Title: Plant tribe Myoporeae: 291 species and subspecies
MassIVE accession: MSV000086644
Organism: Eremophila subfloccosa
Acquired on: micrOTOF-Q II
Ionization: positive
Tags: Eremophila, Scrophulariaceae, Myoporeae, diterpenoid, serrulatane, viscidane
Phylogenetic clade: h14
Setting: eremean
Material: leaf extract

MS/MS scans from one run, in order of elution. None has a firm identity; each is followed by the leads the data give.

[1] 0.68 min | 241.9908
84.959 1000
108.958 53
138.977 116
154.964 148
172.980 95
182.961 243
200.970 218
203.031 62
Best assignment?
Likely inorganic or metal-containing ion. (p = 0.80)

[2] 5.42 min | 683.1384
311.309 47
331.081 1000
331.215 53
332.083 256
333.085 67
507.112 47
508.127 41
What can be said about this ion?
Composition C29H31O19+; not identified further. Likely class: Flavonoids. This scan alone may not settle the call. (p = 0.92).
Peaks: 507.112 = C23H23O13+ (loss of C6H8O6); 331.081 = C17H15O7+

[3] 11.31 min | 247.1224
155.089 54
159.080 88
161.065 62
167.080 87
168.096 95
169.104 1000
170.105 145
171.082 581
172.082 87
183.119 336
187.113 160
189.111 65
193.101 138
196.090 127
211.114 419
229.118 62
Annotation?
Likely calcium adduct ion: CaC10H23O4+. (p = 0.50)

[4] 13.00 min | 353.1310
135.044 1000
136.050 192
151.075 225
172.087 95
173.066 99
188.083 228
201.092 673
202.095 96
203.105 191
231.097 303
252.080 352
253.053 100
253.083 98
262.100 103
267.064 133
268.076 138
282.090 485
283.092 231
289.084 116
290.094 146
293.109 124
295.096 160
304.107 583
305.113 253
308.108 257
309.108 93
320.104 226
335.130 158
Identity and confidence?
Likely calcium adduct ion: CaC13H29O6S+. (p = 0.60)

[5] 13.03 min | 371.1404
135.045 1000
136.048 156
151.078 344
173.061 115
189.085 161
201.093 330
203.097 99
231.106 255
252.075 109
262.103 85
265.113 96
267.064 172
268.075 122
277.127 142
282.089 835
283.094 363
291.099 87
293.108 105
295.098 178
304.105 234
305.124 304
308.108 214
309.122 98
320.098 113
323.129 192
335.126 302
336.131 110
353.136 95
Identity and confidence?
Likely calcium adduct ion: CaC16H27O7+. (p = 0.53)

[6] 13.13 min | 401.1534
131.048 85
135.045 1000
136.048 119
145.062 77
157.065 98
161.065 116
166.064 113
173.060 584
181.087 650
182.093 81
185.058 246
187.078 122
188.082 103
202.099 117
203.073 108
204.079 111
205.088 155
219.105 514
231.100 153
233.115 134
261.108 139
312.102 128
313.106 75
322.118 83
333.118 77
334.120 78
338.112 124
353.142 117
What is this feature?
Likely calcium adduct ion: CaC17H29O8+. (p = 0.52)

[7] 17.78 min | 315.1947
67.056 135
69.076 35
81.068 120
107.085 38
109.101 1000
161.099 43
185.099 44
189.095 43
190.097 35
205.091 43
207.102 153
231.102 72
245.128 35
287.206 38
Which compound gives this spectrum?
Ion formula probably C20H27O3+. (p = 0.51).
Peaks: 231.102 = C14H15O3+ (loss of C6H12); 207.102 = C12H15O3+ (loss of C8H12); 109.101 = C8H13+; 67.056 = C5H7+

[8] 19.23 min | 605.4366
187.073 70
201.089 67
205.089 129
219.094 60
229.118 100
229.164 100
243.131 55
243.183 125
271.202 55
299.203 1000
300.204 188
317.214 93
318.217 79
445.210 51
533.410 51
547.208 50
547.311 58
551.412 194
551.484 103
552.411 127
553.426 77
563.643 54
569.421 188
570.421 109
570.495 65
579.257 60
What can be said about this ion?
Ion formula probably C36H61O7+. (p = 0.58).
Peaks: 569.421 = C36H57O5+ (loss of 2 H2O); 551.412 = C36H55O4+ (loss of 3 H2O); 317.214 = C20H29O3+; 299.203 = C20H27O2+; 201.089 = C13H13O2+; 187.073 = C12H11O2+
